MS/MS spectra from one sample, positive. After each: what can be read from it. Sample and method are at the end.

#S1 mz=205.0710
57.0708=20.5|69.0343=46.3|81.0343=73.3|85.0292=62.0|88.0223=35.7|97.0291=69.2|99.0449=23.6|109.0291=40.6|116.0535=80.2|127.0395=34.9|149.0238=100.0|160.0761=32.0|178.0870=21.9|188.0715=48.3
Composition C8H13O6+; not identified further. Eluted at 5.2 min.

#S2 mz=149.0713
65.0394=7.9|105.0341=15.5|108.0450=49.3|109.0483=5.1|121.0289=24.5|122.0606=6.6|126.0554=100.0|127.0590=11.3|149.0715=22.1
Ion formula probably C8H9N2O+. Eluted at 5.3 min.

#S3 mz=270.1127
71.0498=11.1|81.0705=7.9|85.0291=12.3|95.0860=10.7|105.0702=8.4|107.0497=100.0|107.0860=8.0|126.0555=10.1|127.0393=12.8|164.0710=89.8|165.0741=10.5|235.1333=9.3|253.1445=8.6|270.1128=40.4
Ion formula probably C16H16NO3+. Confidence 0.65. Eluted at 5.3 min.
Peak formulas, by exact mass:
- m/z 270.1128 C16H16NO3+ precursor
- m/z 164.0710 C9H10NO2+
- m/z 127.0393 C6H7O3+
- m/z 126.0555 C6H8NO2+
- m/z 107.0860 C8H11+
- m/z 107.0497 C7H7O+
- m/z 105.0702 C8H9+
- m/z 95.0860 C7H11+
- m/z 85.0291 C4H5O2+
- m/z 81.0705 C6H9+
- m/z 71.0498 C4H7O+

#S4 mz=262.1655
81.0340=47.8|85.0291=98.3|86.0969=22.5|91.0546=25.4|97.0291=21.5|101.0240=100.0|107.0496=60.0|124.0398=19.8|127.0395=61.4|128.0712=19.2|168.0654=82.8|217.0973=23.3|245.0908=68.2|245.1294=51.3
C12H24NO5+; most likely C12H23NO5 as [M+H]+. No structure assigned. A better scan would help confirm this. Confidence 0.72. Eluted at 5.3 min.
Peak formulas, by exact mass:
- m/z 128.0712 C6H10NO2+
- m/z 127.0395 C6H7O3+
- m/z 124.0398 C6H6NO2+
- m/z 107.0496 C7H7O+
- m/z 101.0240 C4H5O3+
- m/z 97.0291 C5H5O2+
- m/z 91.0546 C7H7+
- m/z 86.0969 C5H12N+
- m/z 85.0291 C4H5O2+
- m/z 81.0340 C5H5O+

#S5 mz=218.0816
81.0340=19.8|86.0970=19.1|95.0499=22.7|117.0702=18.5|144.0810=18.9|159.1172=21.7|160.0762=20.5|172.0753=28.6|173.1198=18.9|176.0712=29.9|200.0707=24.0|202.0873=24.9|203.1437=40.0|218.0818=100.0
Ion formula probably C12H12NO3+. Confidence 0.60. Eluted at 5.3 min.
Peak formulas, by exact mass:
- m/z 218.0818 C12H12NO3+ precursor
- m/z 200.0707 C12H10NO2+
- m/z 176.0712 C10H10NO2+
- m/z 160.0762 C10H10NO+
- m/z 144.0810 C10H10N+
- m/z 117.0702 C9H9+
- m/z 95.0499 C6H7O+
- m/z 81.0340 C5H5O+

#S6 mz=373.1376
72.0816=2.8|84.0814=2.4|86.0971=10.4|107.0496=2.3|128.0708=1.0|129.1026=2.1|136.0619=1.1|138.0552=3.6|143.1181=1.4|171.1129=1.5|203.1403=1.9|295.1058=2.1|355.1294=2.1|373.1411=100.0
Candidate ion formulas, none certain: C17H22N2NaO6+ (70% of fragment height); C13H26ClN2O8+ (70% of fragment height); C15H17N8O4+ (64% of fragment height). The first would be C17H22N2O6 as [M+Na]+. Under C17H22N2NaO6+: peaks explained: 295.1058 C15H16N2NaO3+, 203.1403 C9H19N2O3+, 171.1129 C8H15N2O2+, 143.1181 C7H15N2O+, 138.0552 C7H8NO2+, 136.0619 C4H10NO4+, 129.1026 C6H13N2O+, 128.0708 C6H10NO2+, 107.0496 C7H7O+, 86.0971 C5H12N+, 84.0814 C5H10N+, 72.0816 C4H10N+. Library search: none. Eluted at 5.3 min.

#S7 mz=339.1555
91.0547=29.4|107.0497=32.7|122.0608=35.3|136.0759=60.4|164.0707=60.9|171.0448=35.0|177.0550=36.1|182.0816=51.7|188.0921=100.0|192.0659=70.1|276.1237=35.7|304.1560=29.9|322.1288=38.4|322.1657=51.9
C16H23N2O6+; most likely C16H22N2O6 as [M+H]+. No structure assigned. Confidence 0.73. Eluted at 5.3 min.
Peak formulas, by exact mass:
- m/z 276.1237 C15H18NO4+
- m/z 192.0659 C10H10NO3+
- m/z 188.0921 C8H14NO4+
- m/z 182.0816 C9H12NO3+
- m/z 177.0550 C10H9O3+
- m/z 171.0448 C11H7O2+
- m/z 164.0707 C9H10NO2+
- m/z 136.0759 C8H10NO+
- m/z 122.0608 C7H8NO+
- m/z 107.0497 C7H7O+
- m/z 91.0547 C7H7+

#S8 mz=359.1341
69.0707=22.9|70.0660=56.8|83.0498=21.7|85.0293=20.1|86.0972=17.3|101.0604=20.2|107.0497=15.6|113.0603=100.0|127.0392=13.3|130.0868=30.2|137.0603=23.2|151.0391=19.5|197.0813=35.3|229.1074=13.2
Losses from the precursor: C6H10O5 to 197.0813. Fragments with one fitting formula: 137.0603 C8H9O2+, 130.0868 C6H12NO2+, 127.0392 C6H7O3+, 113.0603 C6H9O2+, 107.0497 C7H7O+, 101.0604 C5H9O2+, 86.0972 C5H12N+, 85.0293 C4H5O2+, 83.0498 C5H7O+, 69.0707 C5H9+. No formula scored well. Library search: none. Eluted at 5.3 min.

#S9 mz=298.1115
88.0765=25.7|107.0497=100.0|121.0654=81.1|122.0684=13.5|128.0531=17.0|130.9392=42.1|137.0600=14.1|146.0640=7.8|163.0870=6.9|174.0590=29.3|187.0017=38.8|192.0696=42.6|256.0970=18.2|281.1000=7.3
Ion formula probably C14H20NO4S+. Confidence 0.55. Eluted at 5.3 min.
Peak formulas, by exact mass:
- m/z 192.0696 C7H14NO3S+
- m/z 174.0590 C7H12NO2S+
- m/z 146.0640 C6H12NOS+
- m/z 137.0600 C8H9O2+
- m/z 128.0531 C6H10NS+
- m/z 121.0654 C8H9O+
- m/z 107.0497 C7H7O+
- m/z 88.0765 C4H10NO+

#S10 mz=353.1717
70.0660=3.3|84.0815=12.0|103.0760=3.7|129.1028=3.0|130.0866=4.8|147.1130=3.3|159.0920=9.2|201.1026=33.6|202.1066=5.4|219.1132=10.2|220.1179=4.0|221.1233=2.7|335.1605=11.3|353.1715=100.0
Fragments with one fitting formula: 159.0920 C10H11N2+, 130.0866 C6H12NO2+, 129.1028 C6H13N2O+, 103.0760 C5H11O2+, 84.0815 C5H10N+. No formula scored well. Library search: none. Eluted at 5.3 min.

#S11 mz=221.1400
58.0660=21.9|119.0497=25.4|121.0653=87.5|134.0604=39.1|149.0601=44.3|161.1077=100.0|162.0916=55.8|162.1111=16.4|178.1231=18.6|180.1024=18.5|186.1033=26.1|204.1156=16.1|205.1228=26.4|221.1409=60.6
Losses from the precursor: H2O + NH3 to 186.1033. Fragments with one fitting formula: 161.1077 C10H13N2+, 134.0604 C8H8NO+. No formula scored well. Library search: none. Eluted at 5.3 min.

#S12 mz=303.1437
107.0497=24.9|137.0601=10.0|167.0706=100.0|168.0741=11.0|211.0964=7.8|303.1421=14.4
C14H23O7+; most likely C14H22O7 as [M+H]+. No structure assigned. Confidence 0.87. Eluted at 5.3 min.
Peak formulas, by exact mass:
- m/z 303.1421 C14H23O7+ precursor
- m/z 167.0706 C9H11O3+
- m/z 137.0601 C8H9O2+
- m/z 107.0497 C7H7O+

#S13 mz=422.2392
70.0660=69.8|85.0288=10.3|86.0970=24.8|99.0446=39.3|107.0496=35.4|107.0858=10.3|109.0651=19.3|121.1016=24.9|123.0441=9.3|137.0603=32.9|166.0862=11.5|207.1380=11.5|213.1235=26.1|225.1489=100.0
Ion formula probably C19H36NO9+. Confidence 0.65. Eluted at 5.3 min.
Peak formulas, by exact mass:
- m/z 225.1489 C13H21O3+
- m/z 207.1380 C13H19O2+
- m/z 166.0862 C9H12NO2+
- m/z 137.0603 C8H9O2+
- m/z 123.0441 C7H7O2+
- m/z 121.1016 C9H13+
- m/z 109.0651 C7H9O+
- m/z 107.0858 C8H11+
- m/z 107.0496 C7H7O+
- m/z 99.0446 C5H7O2+
- m/z 85.0288 C4H5O2+

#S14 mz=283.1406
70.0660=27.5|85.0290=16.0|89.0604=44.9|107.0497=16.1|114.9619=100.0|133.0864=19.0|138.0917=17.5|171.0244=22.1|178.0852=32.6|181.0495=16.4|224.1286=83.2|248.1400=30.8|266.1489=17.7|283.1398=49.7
Ion formula probably C12H19N4O4+. The call may need more than this one scan. Eluted at 5.3 min.

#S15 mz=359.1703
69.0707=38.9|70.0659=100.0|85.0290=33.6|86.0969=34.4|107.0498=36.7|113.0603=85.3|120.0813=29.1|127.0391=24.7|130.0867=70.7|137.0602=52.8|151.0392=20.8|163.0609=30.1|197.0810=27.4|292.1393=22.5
Fragments with one fitting formula: 163.0609 C6H11O5+, 130.0867 C6H12NO2+, 127.0391 C6H7O3+, 120.0813 C8H10N+, 113.0603 C6H9O2+, 107.0498 C7H7O+, 86.0969 C5H12N+, 85.0290 C4H5O2+, 70.0659 C4H8N+. No formula scored well. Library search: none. Eluted at 5.4 min.

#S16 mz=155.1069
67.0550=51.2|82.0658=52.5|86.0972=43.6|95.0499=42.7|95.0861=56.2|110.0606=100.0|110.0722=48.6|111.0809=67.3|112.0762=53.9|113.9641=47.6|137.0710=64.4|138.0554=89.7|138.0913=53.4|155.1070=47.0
Losses from the precursor: C2H4O2 to 95.0861. Fragments with one fitting formula: 112.0762 C6H10NO+, 111.0809 C7H11O+, 110.0722 C5H8N3+, 110.0606 C6H8NO+, 95.0861 C7H11+, 95.0499 C6H7O+, 86.0972 C5H12N+, 82.0658 C5H8N+, 67.0550 C5H7+. No formula scored well. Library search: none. Eluted at 5.4 min.

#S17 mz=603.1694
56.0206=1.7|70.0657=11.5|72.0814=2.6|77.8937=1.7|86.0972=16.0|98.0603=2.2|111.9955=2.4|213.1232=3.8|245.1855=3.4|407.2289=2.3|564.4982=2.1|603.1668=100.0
Fragments with one fitting formula: 98.0603 C5H8NO+, 86.0972 C5H12N+, 72.0814 C4H10N+, 70.0657 C4H8N+. No formula scored well. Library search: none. Eluted at 5.4 min.

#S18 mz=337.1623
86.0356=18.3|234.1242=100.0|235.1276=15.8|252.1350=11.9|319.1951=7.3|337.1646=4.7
No formula scored well. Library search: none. Eluted at 5.4 min.

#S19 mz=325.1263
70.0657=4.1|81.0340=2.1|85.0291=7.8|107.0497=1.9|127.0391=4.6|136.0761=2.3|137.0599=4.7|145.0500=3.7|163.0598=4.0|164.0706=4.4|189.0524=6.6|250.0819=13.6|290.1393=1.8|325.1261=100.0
Fragments with one fitting formula: 145.0500 C6H9O4+, 136.0761 C8H10NO+, 127.0391 C6H7O3+, 107.0497 C7H7O+, 85.0291 C4H5O2+, 81.0340 C5H5O+, 70.0657 C4H8N+. No formula scored well. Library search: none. Eluted at 5.4 min.

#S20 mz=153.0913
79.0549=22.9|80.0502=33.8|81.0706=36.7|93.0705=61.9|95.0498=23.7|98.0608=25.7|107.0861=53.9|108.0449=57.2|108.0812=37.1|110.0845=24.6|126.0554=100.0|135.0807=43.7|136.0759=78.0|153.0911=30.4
C9H13O2+; most likely C9H12O2 as [M+H]+. No structure assigned. Eluted at 5.4 min.

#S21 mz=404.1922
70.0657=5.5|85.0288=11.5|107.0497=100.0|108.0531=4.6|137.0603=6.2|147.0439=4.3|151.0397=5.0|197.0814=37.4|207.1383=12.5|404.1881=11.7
Ion formula probably C18H30NO9+. Confidence 0.64. Eluted at 5.4 min.
Peak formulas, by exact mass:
- m/z 207.1383 C13H19O2+
- m/z 197.0814 C10H13O4+
- m/z 151.0397 C8H7O3+
- m/z 147.0439 C9H7O2+
- m/z 137.0603 C8H9O2+
- m/z 107.0497 C7H7O+
- m/z 85.0288 C4H5O2+

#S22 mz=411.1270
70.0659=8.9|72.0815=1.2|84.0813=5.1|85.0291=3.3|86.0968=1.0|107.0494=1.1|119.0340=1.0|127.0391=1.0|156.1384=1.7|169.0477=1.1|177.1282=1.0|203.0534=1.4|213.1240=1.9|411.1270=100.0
Fragments with one fitting formula: 107.0494 C7H7O+, 86.0968 C5H12N+, 85.0291 C4H5O2+, 84.0813 C5H10N+, 72.0815 C4H10N+, 70.0659 C4H8N+. No formula scored well. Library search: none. Eluted at 5.4 min.

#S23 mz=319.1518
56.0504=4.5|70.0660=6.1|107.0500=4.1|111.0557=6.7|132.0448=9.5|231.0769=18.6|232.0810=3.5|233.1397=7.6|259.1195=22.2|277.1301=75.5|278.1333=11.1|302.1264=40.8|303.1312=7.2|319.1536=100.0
Losses from the precursor: NH3 to 302.1264. Candidate ion formulas, none certain: C14H19N6O3+ (69% of fragment height); C14H27N2O2S2+ (60% of fragment height). The first would be C14H18N6O3 as [M+H]+. Under C14H19N6O3+: fragment formulas: 302.1264 C14H16N5O3+, 277.1301 C13H17N4O3+, 259.1195 C13H15N4O2+, 231.0769 C12H11N2O3+, 132.0448 C8H6NO+, 111.0557 C5H7N2O+, 107.0500 C7H7O+, 70.0660 C4H8N+, 56.0504 C3H6N+. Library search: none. Eluted at 5.4 min.

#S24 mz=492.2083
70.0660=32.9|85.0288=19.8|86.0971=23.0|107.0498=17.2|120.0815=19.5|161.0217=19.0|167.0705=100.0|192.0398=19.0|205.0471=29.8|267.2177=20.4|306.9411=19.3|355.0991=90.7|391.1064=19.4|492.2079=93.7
Ion formula probably C21H34NO12+. Eluted at 5.4 min.

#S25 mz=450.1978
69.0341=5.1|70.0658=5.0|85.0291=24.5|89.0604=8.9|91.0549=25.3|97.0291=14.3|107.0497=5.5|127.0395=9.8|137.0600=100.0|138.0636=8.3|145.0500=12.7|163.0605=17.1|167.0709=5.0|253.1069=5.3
[M+NH4]+ of C19H28O11; a weak lead is Benzyl gentiobioside, OCC1OC(OCC2OC(OCc3ccccc3)C(O)C(O)C2O)C(O)C(O)C1O or something close to it. Confidence 0.57. Eluted at 5.4 min.
Peak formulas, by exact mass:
- m/z 167.0709 C9H11O3+
- m/z 163.0605 C6H11O5+
- m/z 145.0500 C6H9O4+
- m/z 137.0600 C8H9O2+
- m/z 127.0395 C6H7O3+
- m/z 107.0497 C7H7O+
- m/z 97.0291 C5H5O2+
- m/z 91.0549 C7H7+
- m/z 89.0604 C4H9O2+
- m/z 85.0291 C4H5O2+
- m/z 69.0341 C4H5O+

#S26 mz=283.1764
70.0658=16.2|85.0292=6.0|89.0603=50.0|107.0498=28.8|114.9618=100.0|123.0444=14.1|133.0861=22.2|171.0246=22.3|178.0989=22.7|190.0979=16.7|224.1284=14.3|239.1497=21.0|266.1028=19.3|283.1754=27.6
Fragments with one fitting formula: 89.0603 C4H9O2+, 70.0658 C4H8N+. No formula scored well. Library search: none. Eluted at 5.4 min.

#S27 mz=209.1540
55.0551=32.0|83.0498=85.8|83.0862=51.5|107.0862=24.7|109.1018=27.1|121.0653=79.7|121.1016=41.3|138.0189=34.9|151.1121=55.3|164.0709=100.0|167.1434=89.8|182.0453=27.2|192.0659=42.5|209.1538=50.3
Composition C13H21O2+; not identified further. Confidence 1.00. Eluted at 5.4 min.
Peak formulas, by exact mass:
- m/z 209.1538 C13H21O2+ precursor
- m/z 167.1434 C11H19O+
- m/z 151.1121 C10H15O+
- m/z 121.1016 C9H13+
- m/z 121.0653 C8H9O+
- m/z 109.1018 C8H13+
- m/z 107.0862 C8H11+
- m/z 83.0862 C6H11+
- m/z 83.0498 C5H7O+
- m/z 55.0551 C4H7+

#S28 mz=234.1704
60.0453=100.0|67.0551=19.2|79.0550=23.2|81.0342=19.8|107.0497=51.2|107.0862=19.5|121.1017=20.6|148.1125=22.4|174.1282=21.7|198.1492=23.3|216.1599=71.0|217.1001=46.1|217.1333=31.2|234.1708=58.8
C11H24NO4+; most likely C11H23NO4 as [M+H]+. No structure assigned. Confidence 0.83. Eluted at 5.4 min.
Peak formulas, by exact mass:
- m/z 234.1708 C11H24NO4+ precursor
- m/z 216.1599 C11H22NO3+
- m/z 198.1492 C11H20NO2+
- m/z 148.1125 C10H14N+
- m/z 121.1017 C9H13+
- m/z 107.0862 C8H11+
- m/z 107.0497 C7H7O+
- m/z 81.0342 C5H5O+
- m/z 79.0550 C6H7+
- m/z 67.0551 C5H7+
- m/z 60.0453 C2H6NO+

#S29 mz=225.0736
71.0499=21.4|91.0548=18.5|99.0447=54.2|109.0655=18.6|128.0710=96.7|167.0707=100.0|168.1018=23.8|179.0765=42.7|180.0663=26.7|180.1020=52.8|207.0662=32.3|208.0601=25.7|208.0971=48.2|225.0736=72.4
Composition C9H14NaO5+; not identified further. This ion alone may not settle the call. Some main peaks are unassigned, so the spectrum may be mixed. Eluted at 5.4 min.

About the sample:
Source: Cyrtopodium glutiniferum
Instrument: Q Exactive Plus
Preparation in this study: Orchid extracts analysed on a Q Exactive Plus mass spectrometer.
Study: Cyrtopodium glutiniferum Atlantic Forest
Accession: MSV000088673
